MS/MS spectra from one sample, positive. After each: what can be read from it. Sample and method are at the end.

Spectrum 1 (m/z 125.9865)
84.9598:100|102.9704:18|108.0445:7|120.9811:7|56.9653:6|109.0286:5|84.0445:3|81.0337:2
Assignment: Likely calcium adduct ion: CaC3H4NO2+. Retention 0.1 min.

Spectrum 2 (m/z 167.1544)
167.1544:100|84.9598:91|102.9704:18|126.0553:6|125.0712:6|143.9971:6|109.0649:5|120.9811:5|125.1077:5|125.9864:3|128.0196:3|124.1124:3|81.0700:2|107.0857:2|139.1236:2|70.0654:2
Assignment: Ion formula probably C10H19N2+. The call may need more than this one scan. Much of the strong signal is not assigned to this ion. Retention 0.1 min.

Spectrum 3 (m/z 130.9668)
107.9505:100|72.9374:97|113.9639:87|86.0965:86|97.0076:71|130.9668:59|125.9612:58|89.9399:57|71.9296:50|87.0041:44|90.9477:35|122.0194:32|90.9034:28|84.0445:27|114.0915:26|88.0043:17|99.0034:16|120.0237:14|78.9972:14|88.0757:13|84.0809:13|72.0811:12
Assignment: Likely iron adduct ion: FeC2H5NO2+. Retention 0.1 min.

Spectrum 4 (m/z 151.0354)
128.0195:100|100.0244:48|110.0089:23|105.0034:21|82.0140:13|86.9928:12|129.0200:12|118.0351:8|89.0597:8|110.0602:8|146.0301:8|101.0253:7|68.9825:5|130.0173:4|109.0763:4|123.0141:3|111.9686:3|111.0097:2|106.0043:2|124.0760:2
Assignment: Likely magnesium adduct ion: MgC5H7N2O2+. Retention 0.1 min.

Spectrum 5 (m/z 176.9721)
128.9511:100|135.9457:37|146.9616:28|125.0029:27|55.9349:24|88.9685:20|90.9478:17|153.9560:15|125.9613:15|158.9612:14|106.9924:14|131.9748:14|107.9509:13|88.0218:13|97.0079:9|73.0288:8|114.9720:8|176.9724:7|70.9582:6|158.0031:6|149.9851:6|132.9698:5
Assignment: Reads as inorganic or metal-containing ion. Retention 0.1 min.

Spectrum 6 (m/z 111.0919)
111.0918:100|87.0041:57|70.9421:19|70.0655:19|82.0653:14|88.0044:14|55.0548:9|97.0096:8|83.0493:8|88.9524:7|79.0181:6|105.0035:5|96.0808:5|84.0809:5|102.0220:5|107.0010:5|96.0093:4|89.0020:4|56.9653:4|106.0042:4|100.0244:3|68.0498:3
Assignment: Ion formula probably C6H11N2+. The call may need more than this one scan. Retention 0.1 min.

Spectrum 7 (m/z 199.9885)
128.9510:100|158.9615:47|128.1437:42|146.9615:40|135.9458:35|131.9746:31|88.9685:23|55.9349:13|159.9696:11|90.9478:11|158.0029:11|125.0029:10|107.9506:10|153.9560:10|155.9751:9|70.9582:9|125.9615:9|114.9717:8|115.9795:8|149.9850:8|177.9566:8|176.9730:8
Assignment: Reads as inorganic or metal-containing ion. Retention 0.1 min.

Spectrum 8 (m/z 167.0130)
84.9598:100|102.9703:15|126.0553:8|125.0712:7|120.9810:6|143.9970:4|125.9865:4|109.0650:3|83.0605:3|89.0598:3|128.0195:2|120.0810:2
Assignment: Reads as inorganic or metal-containing ion. Retention 0.1 min.

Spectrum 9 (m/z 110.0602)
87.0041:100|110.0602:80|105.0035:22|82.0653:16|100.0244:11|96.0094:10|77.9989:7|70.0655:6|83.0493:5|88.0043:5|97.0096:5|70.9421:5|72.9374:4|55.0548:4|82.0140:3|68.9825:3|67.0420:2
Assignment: Composition C6H8NO+; not identified further. A better scan would help confirm this. Much of the strong signal is not assigned to this ion. Retention 0.1 min.

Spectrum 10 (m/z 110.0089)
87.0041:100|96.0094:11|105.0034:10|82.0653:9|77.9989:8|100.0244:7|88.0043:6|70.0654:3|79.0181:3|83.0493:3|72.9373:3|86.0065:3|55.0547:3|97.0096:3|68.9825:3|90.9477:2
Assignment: Likely magnesium adduct ion: MgC3H4NO2+. Retention 0.1 min.

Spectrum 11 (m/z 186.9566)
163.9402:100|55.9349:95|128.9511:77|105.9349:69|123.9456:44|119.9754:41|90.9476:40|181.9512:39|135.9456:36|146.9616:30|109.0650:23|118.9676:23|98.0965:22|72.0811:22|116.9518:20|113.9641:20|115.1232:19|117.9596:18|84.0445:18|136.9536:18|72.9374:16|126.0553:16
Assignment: Reads as inorganic or metal-containing ion. Retention 0.1 min.

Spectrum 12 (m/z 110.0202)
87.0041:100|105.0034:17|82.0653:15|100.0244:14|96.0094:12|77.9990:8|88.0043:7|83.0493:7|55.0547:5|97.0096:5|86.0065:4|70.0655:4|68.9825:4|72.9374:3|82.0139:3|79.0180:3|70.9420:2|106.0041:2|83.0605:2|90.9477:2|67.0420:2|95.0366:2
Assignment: Likely magnesium adduct ion: MgC2H4N3O+. Retention 0.2 min.

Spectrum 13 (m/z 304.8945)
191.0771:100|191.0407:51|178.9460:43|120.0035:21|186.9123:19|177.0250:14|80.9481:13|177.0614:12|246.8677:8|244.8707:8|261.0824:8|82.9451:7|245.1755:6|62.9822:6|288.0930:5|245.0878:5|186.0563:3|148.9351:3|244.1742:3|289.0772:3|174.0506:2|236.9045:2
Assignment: Reads as inorganic or metal-containing ion. A better scan would help confirm this. Retention 0.2 min.

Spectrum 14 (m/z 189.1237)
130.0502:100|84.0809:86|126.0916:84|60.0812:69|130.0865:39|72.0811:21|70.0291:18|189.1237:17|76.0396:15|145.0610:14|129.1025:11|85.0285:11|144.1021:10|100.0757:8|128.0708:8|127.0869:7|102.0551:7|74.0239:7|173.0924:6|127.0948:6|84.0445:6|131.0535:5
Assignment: C8H17N2O3+; most likely C8H16N2O3 as [M+H]+. No structure assigned. Likely class: Carboxylic acids and derivatives. Retention 0.3 min.
Candidates for C8H16N2O3 [M+H]+, with the chance of each: N-alpha-acetyllysine, CC(=O)NC(CCCCN)C(=O)O (0.09); CC(C)NC(=O)CCC(N)C(=O)O (0.03); something else (0.88)

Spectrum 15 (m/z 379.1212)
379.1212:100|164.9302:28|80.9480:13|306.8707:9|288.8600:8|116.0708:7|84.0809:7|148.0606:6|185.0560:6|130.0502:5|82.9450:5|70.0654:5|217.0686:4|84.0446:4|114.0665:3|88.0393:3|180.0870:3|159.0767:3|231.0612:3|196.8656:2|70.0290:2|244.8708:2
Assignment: Precursor loses C6H10O5 to 217.0686. Low-mass fragments fit 130.0502 C5H8NO3+, 116.0708 C5H10NO2+, 84.0809 C5H10N+. Retention 0.3 min.

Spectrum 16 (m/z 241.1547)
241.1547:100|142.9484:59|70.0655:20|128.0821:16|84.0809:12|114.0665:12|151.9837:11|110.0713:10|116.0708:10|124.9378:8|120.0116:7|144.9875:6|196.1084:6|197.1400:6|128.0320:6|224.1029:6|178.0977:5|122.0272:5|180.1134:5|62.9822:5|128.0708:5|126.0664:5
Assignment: Ion formula probably C12H21N2O3+. A better scan would help confirm this. Retention 0.3 min.

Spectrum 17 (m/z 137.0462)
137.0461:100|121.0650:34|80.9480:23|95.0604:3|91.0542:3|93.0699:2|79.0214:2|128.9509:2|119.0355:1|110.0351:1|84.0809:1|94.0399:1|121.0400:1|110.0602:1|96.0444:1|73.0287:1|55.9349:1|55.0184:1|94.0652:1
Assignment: Composition C5H5N4O+; not identified further. A better scan would help confirm this. Retention 0.3 min.

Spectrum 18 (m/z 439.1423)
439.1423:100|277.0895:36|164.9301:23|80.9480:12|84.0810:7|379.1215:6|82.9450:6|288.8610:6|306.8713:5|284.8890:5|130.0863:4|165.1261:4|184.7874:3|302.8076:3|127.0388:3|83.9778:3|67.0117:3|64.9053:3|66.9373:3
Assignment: Precursor loses C2H4O2 to 379.1215, C6H10O5 to 277.0895. Low-mass fragments fit 130.0863 C6H12NO2+, 84.0810 C5H10N+. Retention 0.3 min.

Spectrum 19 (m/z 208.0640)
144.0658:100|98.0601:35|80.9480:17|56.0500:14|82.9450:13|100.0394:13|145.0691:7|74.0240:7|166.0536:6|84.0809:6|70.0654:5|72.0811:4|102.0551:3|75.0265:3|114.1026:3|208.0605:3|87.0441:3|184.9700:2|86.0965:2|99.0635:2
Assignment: [M+H]+ of C7H13NO4S; best candidate, uncertain: N-Acetylmethionine sulfoxide, CC(=O)NC(CCS(C)=O)C(=O)O. Likely class: Carboxylic acids and derivatives. Retention 0.3 min.
Candidates for C7H13NO4S [M+H]+, with the chance of each: N-Acetylmethionine sulfoxide, CC(=O)NC(CCS(C)=O)C(=O)O (0.65); something else (0.35)

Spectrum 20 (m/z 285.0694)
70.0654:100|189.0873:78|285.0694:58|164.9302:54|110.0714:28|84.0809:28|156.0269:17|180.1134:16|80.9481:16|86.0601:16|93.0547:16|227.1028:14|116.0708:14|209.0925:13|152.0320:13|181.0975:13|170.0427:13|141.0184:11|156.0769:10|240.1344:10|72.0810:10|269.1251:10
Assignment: Tentatively Asp-Glu, NC(CC(=O)O)C(=O)NC(CCC(=O)O)C(=O)O or a related isomer (C9H14N2O7, [M+Na]+). Retention 0.3 min.

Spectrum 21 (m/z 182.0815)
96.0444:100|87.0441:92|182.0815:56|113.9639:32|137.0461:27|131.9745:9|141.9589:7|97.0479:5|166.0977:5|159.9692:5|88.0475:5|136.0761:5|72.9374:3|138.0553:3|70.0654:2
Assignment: Tentatively Tyrosine, NC(Cc1ccc(O)cc1)C(=O)O or a related isomer (C9H11NO3, [M+H]+). A better scan would help confirm this. Retention 0.3 min.
Candidates for C9H11NO3 [M+H]+, with the chance of each: Tyrosine, NC(Cc1ccc(O)cc1)C(=O)O (0.13); something else (0.87)

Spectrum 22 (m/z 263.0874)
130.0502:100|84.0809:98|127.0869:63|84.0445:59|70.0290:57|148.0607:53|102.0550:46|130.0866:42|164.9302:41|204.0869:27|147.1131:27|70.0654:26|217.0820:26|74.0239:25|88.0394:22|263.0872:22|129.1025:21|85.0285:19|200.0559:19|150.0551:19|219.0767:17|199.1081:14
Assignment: Tentatively Asp-Glu, NC(CC(=O)O)C(=O)NC(CCC(=O)O)C(=O)O or a related isomer (C9H14N2O7, [M+H]+). Retention 0.3 min.

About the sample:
Organism or sample type: Mus musculus
Acquired on: Q Exactive
Treatment: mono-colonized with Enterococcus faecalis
Material: feces
Data set: Mono-Colonized GF Reporter Mice
Keywords: Germ-free, Mouse
Accession: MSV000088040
